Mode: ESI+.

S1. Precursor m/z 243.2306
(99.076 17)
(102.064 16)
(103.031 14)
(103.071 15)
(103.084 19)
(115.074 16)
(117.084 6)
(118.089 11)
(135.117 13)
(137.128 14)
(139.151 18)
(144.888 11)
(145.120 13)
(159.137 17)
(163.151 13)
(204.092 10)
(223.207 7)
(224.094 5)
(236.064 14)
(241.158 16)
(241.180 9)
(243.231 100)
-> Ion formula probably C15H31O2+. This scan alone may not settle the call. Some main peaks are unassigned, so the spectrum may be mixed. Eluted at 450 s.

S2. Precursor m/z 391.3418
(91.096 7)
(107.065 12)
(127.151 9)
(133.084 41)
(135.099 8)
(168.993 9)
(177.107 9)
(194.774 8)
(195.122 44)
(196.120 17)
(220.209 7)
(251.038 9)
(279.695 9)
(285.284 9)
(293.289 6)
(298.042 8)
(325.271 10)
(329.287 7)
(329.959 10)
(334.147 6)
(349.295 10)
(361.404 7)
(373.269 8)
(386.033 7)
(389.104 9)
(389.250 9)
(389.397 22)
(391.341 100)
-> Ion C22H47O5+, likely [M+H]+ of C22H46O5; structure open. Eluted at 455 s.

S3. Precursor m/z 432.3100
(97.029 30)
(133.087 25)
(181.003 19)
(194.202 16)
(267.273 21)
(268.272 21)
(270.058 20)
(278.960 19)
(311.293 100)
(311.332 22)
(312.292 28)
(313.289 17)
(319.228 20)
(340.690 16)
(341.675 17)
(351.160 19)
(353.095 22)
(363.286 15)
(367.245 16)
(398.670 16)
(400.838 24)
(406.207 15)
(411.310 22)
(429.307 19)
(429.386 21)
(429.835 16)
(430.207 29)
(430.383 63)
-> Ion formula probably C26H42NO4+. Some main peaks are unassigned, so the spectrum may be mixed. Eluted at 601 s.

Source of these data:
Species: Homo sapiens
Acquired on: maXis
Sample: clinical group: healthy; method: electrospray ionization (positive), C18 reverse phase, maXis Impact; material: skin swab; extract: ethanol-water (1:1)
Dataset: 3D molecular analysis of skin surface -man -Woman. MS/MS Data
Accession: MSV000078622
